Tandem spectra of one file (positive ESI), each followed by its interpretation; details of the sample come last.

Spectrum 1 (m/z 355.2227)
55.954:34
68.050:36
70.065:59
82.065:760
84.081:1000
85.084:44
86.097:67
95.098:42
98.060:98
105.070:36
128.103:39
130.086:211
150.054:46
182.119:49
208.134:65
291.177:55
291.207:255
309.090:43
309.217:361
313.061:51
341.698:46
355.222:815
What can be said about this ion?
Likely formula C18H30N2O5 ([M+H]+, ion C18H31N2O5+). A better scan would help confirm this. tR 155 s.
Fragment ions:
  355.222 C18H31N2O5+ precursor
  309.217 C17H29N2O3+
  291.207 C17H27N2O2+
  208.134 C12H18NO2+
  150.054 C8H8NO2+
  130.086 C6H12NO2+
  98.060 C5H8NO+
  86.097 C5H12N+
  84.081 C5H10N+
  82.065 C5H8N+
  70.065 C4H8N+

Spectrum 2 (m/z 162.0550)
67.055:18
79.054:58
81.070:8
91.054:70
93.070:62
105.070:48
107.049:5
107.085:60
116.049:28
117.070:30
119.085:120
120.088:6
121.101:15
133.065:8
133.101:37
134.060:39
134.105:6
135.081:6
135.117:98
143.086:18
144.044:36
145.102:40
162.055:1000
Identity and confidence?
Best ion formula, uncertain: C9H8NO2+. tR 167 s.

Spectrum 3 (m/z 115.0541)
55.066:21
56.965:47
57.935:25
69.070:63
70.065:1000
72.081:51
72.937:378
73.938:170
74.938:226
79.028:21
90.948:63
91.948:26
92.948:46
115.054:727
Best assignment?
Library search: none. No confident formula. tR 163 s.

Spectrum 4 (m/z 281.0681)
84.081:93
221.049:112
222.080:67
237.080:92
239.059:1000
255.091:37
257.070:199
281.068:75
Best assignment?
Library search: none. Formula candidates: C10H17O7S+ (score 0.20, explains 67%); C13H14ClN2O3+ (score 0.12, explains 81%). Mass differences fit C2H2O to 239.059, C2H4O2 to 221.049. By mass alone: 84.081 C5H10N+. tR 165 s.

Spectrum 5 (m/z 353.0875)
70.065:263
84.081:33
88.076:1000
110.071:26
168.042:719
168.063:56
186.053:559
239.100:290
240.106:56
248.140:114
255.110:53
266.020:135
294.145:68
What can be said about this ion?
Reads as metal adduct ion. tR 166 s.

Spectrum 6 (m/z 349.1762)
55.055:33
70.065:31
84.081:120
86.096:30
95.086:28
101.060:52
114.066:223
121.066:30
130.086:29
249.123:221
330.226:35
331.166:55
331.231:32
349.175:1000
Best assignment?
Best ion formula, uncertain: C18H25N2O5+. A better scan would help confirm this. tR 160 s.
Chance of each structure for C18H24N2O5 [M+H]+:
  Enalaprilat, CC(NC(CCc1ccccc1)C(=O)O)C(=O)N1CCCC1C(=O)O (15%)
  Funebrine, CC1OC(=O)C(N=Cc2ccc(CO)n2C2C(=O)OC(C)C2C)C1C (4%)
  not listed (81%)
Fragment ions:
  349.175 C18H25N2O5+ precursor
  331.166 C18H23N2O4+
  249.123 C13H17N2O3+
  130.086 C6H12NO2+
  121.066 C8H9O+
  101.060 C5H9O2+
  95.086 C7H11+
  86.096 C5H12N+
  84.081 C5H10N+
  70.065 C4H8N+
  55.055 C4H7+

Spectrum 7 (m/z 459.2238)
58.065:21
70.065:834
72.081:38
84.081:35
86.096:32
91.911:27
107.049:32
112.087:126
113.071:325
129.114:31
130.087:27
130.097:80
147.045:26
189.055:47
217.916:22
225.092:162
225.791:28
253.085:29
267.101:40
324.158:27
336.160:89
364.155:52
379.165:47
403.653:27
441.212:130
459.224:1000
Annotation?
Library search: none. Formula candidates: C23H31N4O6+ (score 0.54, explains 94%). Top candidate: [M+H]+ of C23H30N4O6. If C23H31N4O6+: assigned ions: 441.212 C23H29N4O5+, 379.165 C22H23N2O4+, 364.155 C22H22NO4+, 336.160 C21H22NO3+, 267.101 C17H15O3+, 225.092 C15H13O2+, 189.055 C11H9O3+, 130.097 C5H12N3O+, 113.071 C5H9N2O+, 112.087 C5H10N3+, 84.081 C5H10N+, 72.081 C4H10N+, 70.065 C4H8N+. tR 159 s.

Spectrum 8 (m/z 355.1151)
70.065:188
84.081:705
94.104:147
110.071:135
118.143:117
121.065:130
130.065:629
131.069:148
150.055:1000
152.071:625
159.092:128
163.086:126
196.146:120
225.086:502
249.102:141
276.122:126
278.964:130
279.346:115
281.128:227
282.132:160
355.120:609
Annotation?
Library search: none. No confident formula. By mass alone: 159.092 C10H11N2+, 152.071 C8H10NO2+, 130.065 C9H8N+, 121.065 C8H9O+, 84.081 C5H10N+, 70.065 C4H8N+. Commonly read as 130.065 (indole methylene), 84.081 (lysine or pipecolate immonium), 70.065 (proline immonium), though other structures fit. tR 162 s.

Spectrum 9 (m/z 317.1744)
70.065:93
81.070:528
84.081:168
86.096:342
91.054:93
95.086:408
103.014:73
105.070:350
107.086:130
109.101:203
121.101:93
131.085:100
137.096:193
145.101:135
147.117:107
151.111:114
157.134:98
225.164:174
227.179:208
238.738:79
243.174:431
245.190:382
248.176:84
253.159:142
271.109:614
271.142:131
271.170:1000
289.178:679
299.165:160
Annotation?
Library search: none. No confident formula. Mass differences fit H2O to 299.165, CH2O2 to 271.170, CH2O2 + H2O to 253.159, C2H2O3 to 243.174. By mass alone: 157.134 C8H17N2O+, 147.117 C11H15+, 145.101 C11H13+, 137.096 C9H13O+, 131.085 C10H11+, 121.101 C9H13+, 109.101 C8H13+, 107.086 C8H11+, 105.070 C8H9+, 95.086 C7H11+, 91.054 C7H7+, 86.096 C5H12N+, 84.081 C5H10N+, 81.070 C6H9+, 70.065 C4H8N+. Commonly read as 86.096 (leucine or isoleucine immonium), 84.081 (lysine or pipecolate immonium), though other structures fit. tR 158 s.

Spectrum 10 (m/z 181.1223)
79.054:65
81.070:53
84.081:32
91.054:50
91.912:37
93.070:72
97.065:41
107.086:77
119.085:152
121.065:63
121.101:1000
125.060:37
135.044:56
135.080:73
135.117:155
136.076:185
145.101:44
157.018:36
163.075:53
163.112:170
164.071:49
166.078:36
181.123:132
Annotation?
Likely formula C11H16O2 ([M+H]+, ion C11H17O2+). tR 162 s.
Fragment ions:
  181.123 C11H17O2+ precursor
  163.112 C11H15O+
  145.101 C11H13+
  135.117 C10H15+
  135.080 C9H11O+
  121.101 C9H13+
  121.065 C8H9O+
  119.085 C9H11+
  107.086 C8H11+
  97.065 C6H9O+
  93.070 C7H9+
  91.054 C7H7+
  81.070 C6H9+
  79.054 C6H7+

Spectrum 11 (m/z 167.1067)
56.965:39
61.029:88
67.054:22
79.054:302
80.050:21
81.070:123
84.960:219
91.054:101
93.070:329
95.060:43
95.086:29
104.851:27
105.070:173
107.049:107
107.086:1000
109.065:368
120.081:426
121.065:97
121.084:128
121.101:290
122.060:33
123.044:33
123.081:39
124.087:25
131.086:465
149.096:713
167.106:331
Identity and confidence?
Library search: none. Formula candidates: C10H15O2+ (score 0.92, explains 77%). If C10H15O2+: assigned ions: 149.096 C10H13O+, 131.086 C10H11+, 121.101 C9H13+, 121.065 C8H9O+, 109.065 C7H9O+, 107.086 C8H11+, 107.049 C7H7O+, 105.070 C8H9+, 93.070 C7H9+, 91.054 C7H7+, 81.070 C6H9+, 79.054 C6H7+, 61.029 C2H5O2+. Mass differences fit H2O to 149.096, 2 H2O to 131.086, CH2O2 to 121.101, C2H4O2 to 107.086. tR 163 s.

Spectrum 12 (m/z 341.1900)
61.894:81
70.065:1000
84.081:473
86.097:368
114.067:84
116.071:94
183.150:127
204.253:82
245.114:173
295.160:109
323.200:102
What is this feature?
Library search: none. No confident formula. By mass alone: 116.071 C5H10NO2+, 86.097 C5H12N+, 84.081 C5H10N+, 70.065 C4H8N+. Commonly read as 86.097 (leucine or isoleucine immonium), 84.081 (lysine or pipecolate immonium), 70.065 (proline immonium), though other structures fit. tR 167 s.

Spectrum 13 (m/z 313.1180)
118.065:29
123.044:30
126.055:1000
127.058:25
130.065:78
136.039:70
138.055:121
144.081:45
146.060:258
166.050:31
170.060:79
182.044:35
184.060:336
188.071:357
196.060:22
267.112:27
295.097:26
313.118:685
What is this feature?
Tentatively Calipyridone C, Cc1cc(O)cc(=O)n1C(Cc1c[nH]c2ccccc12)C(=O)O (C17H16N2O4, [M+H]+). tR 163 s.
Chance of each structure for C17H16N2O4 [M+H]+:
  Calipyridone C, Cc1cc(O)cc(=O)n1C(Cc1c[nH]c2ccccc12)C(=O)O (52%)
  not listed (48%)
Fragment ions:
  313.118 C17H17N2O4+ precursor
  188.071 C11H10NO2+
  184.060 C8H10NO4+
  170.060 C11H8NO+
  146.060 C9H8NO+
  144.081 C10H10N+
  138.055 C7H8NO2+
  136.039 C7H6NO2+
  130.065 C9H8N+
  126.055 C6H8NO2+

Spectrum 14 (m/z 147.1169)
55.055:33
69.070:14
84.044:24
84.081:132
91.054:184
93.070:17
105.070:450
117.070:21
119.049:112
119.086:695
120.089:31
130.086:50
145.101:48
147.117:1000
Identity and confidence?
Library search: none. No confident formula. Mass differences fit C2H4 to 119.086, C3H6 to 105.070, C4H8 to 91.054. By mass alone: 145.101 C11H13+, 119.086 C9H11+, 105.070 C8H9+, 91.054 C7H7+. Commonly read as 91.054 (benzyl or tropylium), though other structures fit. tR 157 s.

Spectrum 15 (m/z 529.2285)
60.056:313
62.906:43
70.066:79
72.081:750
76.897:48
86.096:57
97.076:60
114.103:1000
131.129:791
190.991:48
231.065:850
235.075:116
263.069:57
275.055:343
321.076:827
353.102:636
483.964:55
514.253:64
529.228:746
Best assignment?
Best ion formula, uncertain: C26H33N4O8+. tR 166 s.
Fragment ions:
  529.228 C26H33N4O8+ precursor
  353.102 C20H17O6+
  321.076 C19H13O5+
  275.055 C14H11O6+
  263.069 C17H11O3+
  235.075 C16H11O2+
  231.065 C13H11O4+
  131.129 C5H15N4+
  114.103 C5H12N3+
  97.076 C5H9N2+
  86.096 C5H12N+
  72.081 C4H10N+
  70.066 C4H8N+

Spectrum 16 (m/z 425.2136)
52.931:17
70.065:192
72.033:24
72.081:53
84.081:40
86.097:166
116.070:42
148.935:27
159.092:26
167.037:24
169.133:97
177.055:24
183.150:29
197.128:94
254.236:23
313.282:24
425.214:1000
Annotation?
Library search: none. Formula candidates: C17H33N2O10+ (score 0.08, explains 73%). By mass alone: 169.133 C9H17N2O+, 159.092 C10H11N2+, 116.070 C5H10NO2+, 86.097 C5H12N+, 84.081 C5H10N+, 72.081 C4H10N+, 70.065 C4H8N+. Commonly read as 86.097 (leucine or isoleucine immonium), 84.081 (lysine or pipecolate immonium), 70.065 (proline immonium), though other structures fit. tR 164 s.

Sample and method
Organism or sample type: Mus musculus
Instrument: Q Exactive
Setting: normal light:dark cycle
Treatment: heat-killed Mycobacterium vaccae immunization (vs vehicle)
Strain: C57BL/6N
Latitude and longitude as deposited: 40.10 N, 107.25 W
Method: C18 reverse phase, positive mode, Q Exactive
Material: feces
Time: day 48
Social defeat: SHC
Study: ONR Primary - Stool
